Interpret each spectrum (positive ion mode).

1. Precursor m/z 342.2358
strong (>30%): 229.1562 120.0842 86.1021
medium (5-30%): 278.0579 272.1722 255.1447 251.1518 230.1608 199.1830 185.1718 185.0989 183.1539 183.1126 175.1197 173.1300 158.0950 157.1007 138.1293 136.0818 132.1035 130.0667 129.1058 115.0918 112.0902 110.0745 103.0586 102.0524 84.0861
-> The ion is C17H32N3O4+. A better scan would help confirm this. Much of the strong signal is not assigned to this ion. RT 3.4 min.

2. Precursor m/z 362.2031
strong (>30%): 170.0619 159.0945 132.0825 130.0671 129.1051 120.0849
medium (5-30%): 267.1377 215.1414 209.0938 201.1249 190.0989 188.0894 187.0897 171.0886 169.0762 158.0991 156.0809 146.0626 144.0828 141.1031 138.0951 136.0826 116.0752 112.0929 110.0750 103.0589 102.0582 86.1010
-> Ion formula probably C19H28N3O4+. A better scan would help confirm this. Much of the strong signal is not assigned to this ion. RT 3.4 min.

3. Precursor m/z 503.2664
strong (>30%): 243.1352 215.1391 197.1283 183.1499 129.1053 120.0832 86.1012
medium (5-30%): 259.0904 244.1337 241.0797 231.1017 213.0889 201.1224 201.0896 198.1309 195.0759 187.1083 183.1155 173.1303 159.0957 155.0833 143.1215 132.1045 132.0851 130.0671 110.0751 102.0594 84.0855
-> Ion formula probably C22H39N4O9+. RT 3.2 min.
Structure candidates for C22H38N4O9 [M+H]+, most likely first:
- CC(C)CC(N)C(=O)NC(CCC(=O)O)C(=O)NC(CCC(=O)O)C(=O)NC(CC(C)C)C(=O)O: 15%
- something else: 85%

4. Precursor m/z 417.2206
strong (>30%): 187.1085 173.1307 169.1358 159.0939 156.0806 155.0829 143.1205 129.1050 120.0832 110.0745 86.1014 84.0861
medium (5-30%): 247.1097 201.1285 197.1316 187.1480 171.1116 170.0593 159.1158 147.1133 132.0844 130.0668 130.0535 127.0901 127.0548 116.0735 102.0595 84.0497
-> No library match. No confident formula. By mass alone: 156.0806 C11H10N+, 127.0548 C10H7+. RT 3.3 min.

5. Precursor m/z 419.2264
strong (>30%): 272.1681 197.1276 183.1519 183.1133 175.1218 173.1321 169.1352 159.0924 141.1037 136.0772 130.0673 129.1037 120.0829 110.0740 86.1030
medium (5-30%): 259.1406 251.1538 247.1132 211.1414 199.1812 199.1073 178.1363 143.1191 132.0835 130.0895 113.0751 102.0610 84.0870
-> Ion formula probably C21H31N4O5+. RT 3.2 min.

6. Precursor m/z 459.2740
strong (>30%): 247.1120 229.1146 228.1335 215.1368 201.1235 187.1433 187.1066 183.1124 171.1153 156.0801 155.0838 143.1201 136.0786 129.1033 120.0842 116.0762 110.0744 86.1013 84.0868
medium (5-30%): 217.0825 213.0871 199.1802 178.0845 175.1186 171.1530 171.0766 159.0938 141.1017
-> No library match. No confident formula. By mass alone: 156.0801 C11H10N+. RT 3.4 min.

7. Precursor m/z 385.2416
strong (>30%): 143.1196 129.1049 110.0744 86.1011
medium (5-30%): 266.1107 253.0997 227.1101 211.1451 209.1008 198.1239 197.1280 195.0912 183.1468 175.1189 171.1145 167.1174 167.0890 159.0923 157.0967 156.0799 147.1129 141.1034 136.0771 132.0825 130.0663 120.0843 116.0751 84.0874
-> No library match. No confident formula. By mass alone: 156.0799 C11H10N+, 147.1129 C6H15N2O2+. RT 3.3 min.

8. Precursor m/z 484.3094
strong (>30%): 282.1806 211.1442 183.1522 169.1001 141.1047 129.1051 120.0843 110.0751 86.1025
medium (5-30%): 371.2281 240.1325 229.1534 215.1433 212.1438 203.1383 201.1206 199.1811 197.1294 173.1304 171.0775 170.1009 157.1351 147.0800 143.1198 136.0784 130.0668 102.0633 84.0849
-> The ion is C23H42N5O6+. A better scan would help confirm this. RT 3.4 min.

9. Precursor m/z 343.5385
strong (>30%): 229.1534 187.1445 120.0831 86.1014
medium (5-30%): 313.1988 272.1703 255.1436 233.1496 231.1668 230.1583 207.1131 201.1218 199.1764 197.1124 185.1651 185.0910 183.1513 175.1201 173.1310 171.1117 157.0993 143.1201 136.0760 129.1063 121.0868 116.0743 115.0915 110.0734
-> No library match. No confident formula. By mass alone: 136.0760 C8H10NO+. RT 3.4 min.

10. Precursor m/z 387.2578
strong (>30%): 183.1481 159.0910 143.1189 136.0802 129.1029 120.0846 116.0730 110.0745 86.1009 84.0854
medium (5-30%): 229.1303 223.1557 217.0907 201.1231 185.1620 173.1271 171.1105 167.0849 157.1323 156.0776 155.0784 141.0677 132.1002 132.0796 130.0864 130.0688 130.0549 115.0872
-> Ion formula probably C18H35N4O5+. RT 3.3 min.

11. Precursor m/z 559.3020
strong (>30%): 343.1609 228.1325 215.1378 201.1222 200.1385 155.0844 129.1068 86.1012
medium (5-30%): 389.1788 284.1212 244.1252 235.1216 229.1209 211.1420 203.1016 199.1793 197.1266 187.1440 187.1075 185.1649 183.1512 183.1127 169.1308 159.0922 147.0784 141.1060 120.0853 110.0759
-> Likely formula C24H42N6O9 ([M+H]+, ion C24H43N6O9+). A better scan would help confirm this. RT 3.4 min.
Structure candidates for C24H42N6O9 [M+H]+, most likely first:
- CC(C)CC(NC(=O)C(N)CC(N)=O)C(=O)NC(CC(=O)O)C(=O)NC(C(=O)NC(C(=O)O)C(C)C)C(C)C (in silico): 10%
- something else: 90%

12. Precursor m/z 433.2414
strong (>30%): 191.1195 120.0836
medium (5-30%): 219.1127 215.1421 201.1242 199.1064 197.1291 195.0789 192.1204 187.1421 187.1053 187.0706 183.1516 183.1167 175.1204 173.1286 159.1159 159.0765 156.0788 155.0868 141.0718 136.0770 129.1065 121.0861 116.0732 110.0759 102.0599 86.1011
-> Ion formula probably C22H33N4O5+. RT 3.4 min.

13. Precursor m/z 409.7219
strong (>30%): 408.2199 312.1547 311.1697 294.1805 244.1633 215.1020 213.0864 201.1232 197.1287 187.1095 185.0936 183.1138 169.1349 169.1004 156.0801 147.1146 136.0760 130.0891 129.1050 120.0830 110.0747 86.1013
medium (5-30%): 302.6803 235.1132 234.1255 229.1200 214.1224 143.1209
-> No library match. No confident formula. By mass alone: 169.1004 C13H13+, 156.0801 C11H10N+, 136.0760 C8H10NO+. RT 3.2 min.

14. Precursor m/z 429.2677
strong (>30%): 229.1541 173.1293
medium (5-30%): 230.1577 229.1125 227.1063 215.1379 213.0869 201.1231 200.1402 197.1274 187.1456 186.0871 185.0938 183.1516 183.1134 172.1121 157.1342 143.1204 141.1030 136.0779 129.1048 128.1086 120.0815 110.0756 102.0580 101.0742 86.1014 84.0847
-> Likely formula C20H36N4O6 ([M+H]+, ion C20H37N4O6+). RT 3.2 min.

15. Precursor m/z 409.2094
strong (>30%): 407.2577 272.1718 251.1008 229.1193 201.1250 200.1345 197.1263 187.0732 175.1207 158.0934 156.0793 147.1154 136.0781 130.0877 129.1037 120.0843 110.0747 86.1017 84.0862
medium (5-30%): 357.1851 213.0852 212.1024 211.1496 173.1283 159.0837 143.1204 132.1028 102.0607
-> Ion formula probably C24H29N2O4+. RT 3.2 min.

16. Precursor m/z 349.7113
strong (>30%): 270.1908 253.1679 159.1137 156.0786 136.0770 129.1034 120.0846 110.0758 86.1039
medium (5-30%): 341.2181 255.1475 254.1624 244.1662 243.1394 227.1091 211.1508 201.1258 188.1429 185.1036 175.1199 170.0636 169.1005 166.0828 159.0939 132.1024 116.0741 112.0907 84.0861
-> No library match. No confident formula. By mass alone: 132.1024 C6H14NO2+. RT 3.2 min.

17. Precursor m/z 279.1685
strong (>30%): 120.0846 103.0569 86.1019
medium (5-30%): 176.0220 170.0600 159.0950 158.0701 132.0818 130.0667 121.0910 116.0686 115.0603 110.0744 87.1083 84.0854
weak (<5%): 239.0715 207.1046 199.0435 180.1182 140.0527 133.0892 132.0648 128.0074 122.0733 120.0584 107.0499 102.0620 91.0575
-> The ion is C15H23N2O3+. Much of the strong signal is not assigned to this ion. RT 3.2 min.

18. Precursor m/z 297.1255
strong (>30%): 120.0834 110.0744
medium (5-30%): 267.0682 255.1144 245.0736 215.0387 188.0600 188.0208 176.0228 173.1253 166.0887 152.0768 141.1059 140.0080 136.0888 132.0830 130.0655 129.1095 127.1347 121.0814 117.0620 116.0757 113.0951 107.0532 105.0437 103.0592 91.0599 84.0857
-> Likely formula C14H20N2O3S ([M+H]+, ion C14H21N2O3S+). A better scan would help confirm this. RT 3.2 min.

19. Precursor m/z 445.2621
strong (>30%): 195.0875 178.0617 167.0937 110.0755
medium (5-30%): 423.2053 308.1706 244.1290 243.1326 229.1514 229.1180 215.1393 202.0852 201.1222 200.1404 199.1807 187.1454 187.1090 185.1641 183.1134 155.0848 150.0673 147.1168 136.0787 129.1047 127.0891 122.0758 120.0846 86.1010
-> Likely formula C20H36N4O7 ([M+H]+, ion C20H37N4O7+). A better scan would help confirm this. RT 3.3 min.

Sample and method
Organism or sample type: Mus musculus
MS platform: maXis 4G
Material: duodenum
Treatment: PLT bile acid gavage
Extract: methanol-water (7:3)
Title: Bile acids gavage experiment
